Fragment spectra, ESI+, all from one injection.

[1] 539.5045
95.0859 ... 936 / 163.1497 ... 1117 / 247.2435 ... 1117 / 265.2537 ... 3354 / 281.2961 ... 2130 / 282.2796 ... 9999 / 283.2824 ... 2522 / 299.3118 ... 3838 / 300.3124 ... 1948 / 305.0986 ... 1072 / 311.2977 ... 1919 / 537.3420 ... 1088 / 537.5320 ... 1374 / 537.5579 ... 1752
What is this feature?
Tentative composition C34H67O4+. This scan alone may not settle the call. Some main peaks are unassigned, so the spectrum may be mixed. RT = 8.4 min

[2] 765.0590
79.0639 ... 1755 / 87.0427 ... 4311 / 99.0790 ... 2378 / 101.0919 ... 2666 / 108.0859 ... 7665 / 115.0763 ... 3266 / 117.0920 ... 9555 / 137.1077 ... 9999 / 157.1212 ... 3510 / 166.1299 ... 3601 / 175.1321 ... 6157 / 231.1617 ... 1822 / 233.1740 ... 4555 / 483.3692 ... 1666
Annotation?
By mass alone: 137.1077 C8H13N2+, 115.0763 C6H11O2+. RT = 8.5 min

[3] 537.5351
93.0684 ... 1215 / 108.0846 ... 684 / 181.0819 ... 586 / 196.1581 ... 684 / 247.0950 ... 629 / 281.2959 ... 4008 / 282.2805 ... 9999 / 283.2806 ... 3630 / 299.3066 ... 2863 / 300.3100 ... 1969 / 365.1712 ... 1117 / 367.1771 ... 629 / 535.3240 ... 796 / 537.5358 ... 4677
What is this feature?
Likely formula C34H68N2O2 ([M+H]+, ion C34H69N2O2+). This scan alone may not settle the call. RT = 8.8 min.
Peaks: 281.2959 = C18H37N2+ | 282.2805 = C18H36NO+ | 299.3066 = C18H39N2O+ | 537.5358 = precursor
Chance of each structure for C34H68N2O2 [M+H]+: N-[2-(hexadecanoylamino)ethyl]hexadecanamide, CCCCCCCCCCCCCCCC(=O)NCCNC(=O)CCCCCCCCCCCCCCC 0.15 | 2-hexyl-N-[2-(2-hexyldecanoylamino)ethyl]decanamide, CCCCCCCCC(CCCCCC)C(=O)NCCNC(=O)C(CCCCCC)CCCCCCCC 0.04 | not listed 0.81

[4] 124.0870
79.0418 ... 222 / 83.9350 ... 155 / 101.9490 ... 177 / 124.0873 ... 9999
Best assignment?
Likely formula C6H9N3 ([M+H]+, ion C6H10N3+). RT = 8.7 min

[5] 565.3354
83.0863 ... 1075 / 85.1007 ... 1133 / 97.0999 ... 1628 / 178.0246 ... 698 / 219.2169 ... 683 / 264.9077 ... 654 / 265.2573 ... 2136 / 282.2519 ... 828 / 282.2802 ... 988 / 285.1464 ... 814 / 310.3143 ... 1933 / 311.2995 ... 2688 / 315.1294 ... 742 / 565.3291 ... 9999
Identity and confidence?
By mass alone: 85.1007 C6H13+, 83.0863 C6H11+. RT = 8.8 min

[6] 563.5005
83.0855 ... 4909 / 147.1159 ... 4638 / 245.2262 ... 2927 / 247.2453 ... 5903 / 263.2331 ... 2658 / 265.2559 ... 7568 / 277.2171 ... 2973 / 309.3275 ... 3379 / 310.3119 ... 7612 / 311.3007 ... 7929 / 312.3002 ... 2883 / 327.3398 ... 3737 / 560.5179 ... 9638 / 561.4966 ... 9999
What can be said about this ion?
By mass alone: 83.0855 C6H11+. RT = 8.6 min

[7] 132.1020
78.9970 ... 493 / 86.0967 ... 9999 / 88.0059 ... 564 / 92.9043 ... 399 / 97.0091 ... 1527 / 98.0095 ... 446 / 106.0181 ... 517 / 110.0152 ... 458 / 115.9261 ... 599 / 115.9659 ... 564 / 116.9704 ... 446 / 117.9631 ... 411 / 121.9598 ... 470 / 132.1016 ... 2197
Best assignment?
Likely formula C6H13NO2 ([M+H]+, ion C6H14NO2+). This scan alone may not settle the call. RT = 8.7 min.
Peaks: 86.0967 = C5H12N+ loss of CH2O2 | 132.1016 = precursor
Chance of each structure for C6H13NO2 [M+H]+: Leucine, CC(C)CC(N)C(=O)O 0.12 | Isoleucine, CCC(C)C(N)C(=O)O 0.06 | Norleucine, CCCCC(N)C(=O)O 0.04 | not listed 0.78

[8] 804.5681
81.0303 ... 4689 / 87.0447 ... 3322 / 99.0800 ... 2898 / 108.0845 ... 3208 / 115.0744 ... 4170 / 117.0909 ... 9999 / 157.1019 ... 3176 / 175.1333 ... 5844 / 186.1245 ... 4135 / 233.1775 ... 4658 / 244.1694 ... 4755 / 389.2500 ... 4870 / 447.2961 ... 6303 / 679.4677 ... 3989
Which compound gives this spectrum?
By mass alone: 157.1019 C12H13+, 87.0447 C4H7O2+. RT = 8.7 min

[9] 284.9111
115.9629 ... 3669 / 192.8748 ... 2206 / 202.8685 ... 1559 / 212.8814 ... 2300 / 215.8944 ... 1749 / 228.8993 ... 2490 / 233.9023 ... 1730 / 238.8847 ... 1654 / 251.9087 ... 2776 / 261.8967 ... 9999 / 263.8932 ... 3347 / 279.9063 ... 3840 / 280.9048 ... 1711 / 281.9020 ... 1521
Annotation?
Reads as inorganic or metal-containing ion. RT = 8.7 min

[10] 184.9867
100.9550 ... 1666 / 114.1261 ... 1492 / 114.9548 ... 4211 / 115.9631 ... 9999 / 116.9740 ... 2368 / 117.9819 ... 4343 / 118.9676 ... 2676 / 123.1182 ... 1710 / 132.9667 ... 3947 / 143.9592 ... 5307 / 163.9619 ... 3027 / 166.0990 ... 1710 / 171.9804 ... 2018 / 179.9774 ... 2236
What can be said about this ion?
Reads as inorganic or metal-containing ion. RT = 8.4 min

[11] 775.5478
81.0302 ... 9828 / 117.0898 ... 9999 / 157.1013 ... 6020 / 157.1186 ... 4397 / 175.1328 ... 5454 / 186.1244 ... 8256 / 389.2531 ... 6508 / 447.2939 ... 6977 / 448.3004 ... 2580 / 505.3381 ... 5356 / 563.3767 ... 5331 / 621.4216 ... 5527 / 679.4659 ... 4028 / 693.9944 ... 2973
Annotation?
By mass alone: 157.1013 C12H13+. RT = 8.5 min

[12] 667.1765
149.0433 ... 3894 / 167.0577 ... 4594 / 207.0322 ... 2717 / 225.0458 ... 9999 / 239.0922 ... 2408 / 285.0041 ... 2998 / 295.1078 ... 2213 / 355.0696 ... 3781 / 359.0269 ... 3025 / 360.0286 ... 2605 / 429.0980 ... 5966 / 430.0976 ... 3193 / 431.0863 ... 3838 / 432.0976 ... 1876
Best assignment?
Reads as siloxane background ion. This scan alone may not settle the call. RT = 8.5 min

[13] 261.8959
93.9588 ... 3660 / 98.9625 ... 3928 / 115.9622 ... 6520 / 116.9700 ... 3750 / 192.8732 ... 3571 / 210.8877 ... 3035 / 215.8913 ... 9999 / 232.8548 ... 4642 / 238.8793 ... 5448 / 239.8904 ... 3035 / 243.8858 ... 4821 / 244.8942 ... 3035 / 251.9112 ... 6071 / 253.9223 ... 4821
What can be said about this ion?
Tentative composition C4H2BrNNaO6+. RT = 8.6 min

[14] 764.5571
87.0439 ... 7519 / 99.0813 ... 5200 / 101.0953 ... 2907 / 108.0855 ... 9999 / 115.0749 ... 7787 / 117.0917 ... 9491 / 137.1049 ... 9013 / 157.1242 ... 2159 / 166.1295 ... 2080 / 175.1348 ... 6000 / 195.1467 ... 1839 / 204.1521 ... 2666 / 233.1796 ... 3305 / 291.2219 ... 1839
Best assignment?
Tentative composition C44H79NO7P+. This scan alone may not settle the call. RT = 8.5 min

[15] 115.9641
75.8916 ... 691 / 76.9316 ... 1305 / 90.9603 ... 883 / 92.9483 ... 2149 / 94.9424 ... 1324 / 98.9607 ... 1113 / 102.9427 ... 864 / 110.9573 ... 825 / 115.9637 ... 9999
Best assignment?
Reads as inorganic or metal-containing ion. RT = 8.7 min

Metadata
Source: Homo sapiens
Acquired on: maXis
Recent antibiotic use: <6 months
Material: stool
Extract: ethanol extraction
Clinical group: rotavirus vaccine responder
Data set: CMI - UVA Fecal Metabolomics 10.11.2018
Keywords: CMI, GNPS, Fecal, Metabolomics
